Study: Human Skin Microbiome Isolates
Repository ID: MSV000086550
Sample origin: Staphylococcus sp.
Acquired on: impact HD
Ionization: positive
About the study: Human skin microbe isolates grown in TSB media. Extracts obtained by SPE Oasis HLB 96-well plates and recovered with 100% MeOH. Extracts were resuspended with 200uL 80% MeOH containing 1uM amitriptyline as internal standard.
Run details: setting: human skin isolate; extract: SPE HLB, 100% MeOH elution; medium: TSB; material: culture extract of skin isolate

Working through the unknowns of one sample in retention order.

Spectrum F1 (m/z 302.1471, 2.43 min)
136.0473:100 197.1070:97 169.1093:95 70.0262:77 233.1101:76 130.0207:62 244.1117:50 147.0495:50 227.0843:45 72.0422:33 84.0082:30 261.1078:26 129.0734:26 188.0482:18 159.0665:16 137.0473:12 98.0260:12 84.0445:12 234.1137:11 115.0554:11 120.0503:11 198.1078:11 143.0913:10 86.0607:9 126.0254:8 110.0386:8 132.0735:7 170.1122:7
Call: Low-mass fragments fit 84.0445 C4H6NO+, 84.0082 C3H2NO2+.

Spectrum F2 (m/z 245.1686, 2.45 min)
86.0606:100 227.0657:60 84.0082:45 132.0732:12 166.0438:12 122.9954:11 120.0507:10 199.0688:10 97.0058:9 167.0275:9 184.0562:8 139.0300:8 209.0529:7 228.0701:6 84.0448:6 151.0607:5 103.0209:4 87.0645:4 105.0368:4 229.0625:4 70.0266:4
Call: Low-mass fragments fit 86.0606 C4H8NO+, 84.0448 C4H6NO+.

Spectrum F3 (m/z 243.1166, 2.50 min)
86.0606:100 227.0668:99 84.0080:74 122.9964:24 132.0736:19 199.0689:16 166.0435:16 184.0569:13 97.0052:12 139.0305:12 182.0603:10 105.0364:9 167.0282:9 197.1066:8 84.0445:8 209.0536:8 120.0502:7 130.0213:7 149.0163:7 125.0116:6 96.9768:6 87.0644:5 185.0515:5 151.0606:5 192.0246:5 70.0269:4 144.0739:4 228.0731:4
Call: Low-mass fragments fit 86.0606 C4H8NO+, 84.0445 C4H6NO+, 84.0080 C3H2NO2+.

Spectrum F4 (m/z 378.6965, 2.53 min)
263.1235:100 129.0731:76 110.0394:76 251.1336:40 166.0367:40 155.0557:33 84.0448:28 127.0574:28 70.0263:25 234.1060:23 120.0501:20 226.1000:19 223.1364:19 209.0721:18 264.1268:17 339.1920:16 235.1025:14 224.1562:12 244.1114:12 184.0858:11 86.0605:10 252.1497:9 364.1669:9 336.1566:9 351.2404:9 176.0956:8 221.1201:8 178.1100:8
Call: Low-mass fragments fit 86.0605 C4H8NO+, 84.0448 C4H6NO+.

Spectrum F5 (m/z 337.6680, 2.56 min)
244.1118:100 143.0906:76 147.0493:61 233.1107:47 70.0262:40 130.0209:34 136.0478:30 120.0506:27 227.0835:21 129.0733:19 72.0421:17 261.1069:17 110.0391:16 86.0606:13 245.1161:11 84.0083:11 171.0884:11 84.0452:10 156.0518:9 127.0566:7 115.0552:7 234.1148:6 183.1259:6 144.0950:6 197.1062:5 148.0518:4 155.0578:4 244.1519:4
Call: Low-mass fragments fit 86.0606 C4H8NO+, 84.0083 C3H2NO2+.

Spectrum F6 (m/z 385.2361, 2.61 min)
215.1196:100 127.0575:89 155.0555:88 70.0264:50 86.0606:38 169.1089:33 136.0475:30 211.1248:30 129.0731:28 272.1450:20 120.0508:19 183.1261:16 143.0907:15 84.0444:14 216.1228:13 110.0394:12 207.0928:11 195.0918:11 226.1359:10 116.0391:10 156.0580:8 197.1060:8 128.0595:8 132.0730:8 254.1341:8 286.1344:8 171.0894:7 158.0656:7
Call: Low-mass fragments fit 86.0606 C4H8NO+, 84.0444 C4H6NO+.

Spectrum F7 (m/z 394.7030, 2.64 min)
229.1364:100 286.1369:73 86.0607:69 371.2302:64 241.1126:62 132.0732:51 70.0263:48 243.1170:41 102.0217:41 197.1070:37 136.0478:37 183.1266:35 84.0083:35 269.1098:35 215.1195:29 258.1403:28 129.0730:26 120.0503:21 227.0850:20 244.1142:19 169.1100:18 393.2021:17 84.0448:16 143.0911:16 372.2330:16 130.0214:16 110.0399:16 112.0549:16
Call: Low-mass fragments fit 84.0448 C4H6NO+, 84.0083 C3H2NO2+.

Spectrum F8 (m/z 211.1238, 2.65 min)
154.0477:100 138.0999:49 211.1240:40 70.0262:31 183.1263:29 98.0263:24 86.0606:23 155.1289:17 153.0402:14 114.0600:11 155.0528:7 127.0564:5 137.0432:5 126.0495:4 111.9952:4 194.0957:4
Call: No confident match or formula.

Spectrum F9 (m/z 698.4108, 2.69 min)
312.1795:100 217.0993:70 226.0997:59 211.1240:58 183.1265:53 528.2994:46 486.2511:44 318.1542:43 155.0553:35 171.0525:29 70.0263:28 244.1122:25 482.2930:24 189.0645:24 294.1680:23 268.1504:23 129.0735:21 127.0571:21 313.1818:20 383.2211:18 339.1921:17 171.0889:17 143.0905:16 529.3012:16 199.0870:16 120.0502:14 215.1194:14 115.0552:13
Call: Unassigned.

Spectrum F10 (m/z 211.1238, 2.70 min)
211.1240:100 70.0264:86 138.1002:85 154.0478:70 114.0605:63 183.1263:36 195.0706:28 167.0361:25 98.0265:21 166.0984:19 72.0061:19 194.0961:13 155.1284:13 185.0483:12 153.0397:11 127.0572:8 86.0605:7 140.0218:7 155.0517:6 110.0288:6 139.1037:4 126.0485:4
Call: Neutral losses: NH3 to 194.0961.

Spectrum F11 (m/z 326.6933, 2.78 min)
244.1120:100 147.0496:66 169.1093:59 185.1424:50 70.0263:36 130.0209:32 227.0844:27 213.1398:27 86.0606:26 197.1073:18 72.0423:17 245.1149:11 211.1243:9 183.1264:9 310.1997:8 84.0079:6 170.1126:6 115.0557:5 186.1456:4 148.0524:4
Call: Low-mass fragments fit 86.0606 C4H8NO+, 84.0079 C3H2NO2+.

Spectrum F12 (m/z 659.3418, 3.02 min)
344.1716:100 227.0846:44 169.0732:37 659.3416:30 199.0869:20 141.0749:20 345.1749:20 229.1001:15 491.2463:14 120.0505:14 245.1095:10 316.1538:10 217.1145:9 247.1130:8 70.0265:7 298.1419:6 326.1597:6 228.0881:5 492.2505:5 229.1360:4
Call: Best ion formula, uncertain: C32H47N6O9+. This spectrum alone may not be enough to confirm it. Estimated probability 0.78.
Ranked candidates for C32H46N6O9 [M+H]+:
  0.17 CC(N)C(=O)N1CCCC1C(=O)NC(Cc1ccccc1)C(=O)N1CCCC1C(=O)NC(CCC(=O)O)C(=O)NC(C(=O)O)C(C)C (in silico)
  0.83 something else

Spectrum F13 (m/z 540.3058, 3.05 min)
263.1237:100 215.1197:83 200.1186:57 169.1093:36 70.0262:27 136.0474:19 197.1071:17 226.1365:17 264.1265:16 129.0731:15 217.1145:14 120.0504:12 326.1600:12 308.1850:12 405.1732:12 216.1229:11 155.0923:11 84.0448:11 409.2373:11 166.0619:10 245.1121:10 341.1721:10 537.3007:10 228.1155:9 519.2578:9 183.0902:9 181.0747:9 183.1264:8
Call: Low-mass fragments fit 155.0923 C6H11N4O+, 84.0448 C4H6NO+.

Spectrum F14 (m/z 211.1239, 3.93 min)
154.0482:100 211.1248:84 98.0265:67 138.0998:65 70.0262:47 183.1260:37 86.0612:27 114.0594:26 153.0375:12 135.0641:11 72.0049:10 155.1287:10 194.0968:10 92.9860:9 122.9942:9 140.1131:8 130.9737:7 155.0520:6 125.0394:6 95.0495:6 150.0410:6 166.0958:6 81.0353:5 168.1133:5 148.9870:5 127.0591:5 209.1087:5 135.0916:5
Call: No annotation.

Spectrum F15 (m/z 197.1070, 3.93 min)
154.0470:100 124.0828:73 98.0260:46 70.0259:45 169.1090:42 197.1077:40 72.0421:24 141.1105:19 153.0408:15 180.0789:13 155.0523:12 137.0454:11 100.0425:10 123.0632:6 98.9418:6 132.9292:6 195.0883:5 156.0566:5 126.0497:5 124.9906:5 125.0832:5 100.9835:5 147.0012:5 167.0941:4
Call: Neutral losses: NH3 to 180.0789.

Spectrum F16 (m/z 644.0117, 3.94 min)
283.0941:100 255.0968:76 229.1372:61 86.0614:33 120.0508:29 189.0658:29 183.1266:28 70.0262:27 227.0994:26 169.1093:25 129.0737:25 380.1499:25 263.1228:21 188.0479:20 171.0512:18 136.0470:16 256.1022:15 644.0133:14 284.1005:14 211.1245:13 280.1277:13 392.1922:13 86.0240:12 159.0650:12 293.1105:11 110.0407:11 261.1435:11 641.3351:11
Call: Low-mass fragments fit 86.0240 C3H4NO2+.

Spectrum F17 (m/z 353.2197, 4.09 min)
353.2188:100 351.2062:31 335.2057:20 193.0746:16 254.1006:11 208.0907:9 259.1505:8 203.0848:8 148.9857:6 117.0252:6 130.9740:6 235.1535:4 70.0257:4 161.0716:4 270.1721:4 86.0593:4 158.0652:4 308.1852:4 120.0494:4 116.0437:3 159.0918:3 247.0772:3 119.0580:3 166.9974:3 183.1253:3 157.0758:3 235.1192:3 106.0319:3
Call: Low-mass fragments fit 159.0918 C10H11N2+, 157.0758 C10H9N2+.

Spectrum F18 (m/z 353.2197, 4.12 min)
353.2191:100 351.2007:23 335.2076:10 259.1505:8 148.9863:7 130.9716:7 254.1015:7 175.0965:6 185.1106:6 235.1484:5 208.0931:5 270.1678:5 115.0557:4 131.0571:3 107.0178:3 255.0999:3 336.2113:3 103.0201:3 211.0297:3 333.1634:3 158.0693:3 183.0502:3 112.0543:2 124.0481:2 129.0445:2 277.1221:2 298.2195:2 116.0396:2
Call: Neutral losses: H2O to 335.2076. Low-mass fragments fit 129.0445 C8H5N2+.

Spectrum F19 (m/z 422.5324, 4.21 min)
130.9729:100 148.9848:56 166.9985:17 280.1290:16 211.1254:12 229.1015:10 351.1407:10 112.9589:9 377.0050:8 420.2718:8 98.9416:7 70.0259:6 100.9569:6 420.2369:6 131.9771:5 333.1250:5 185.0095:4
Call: Reads as inorganic or metal-containing ion. Estimated probability 0.80.
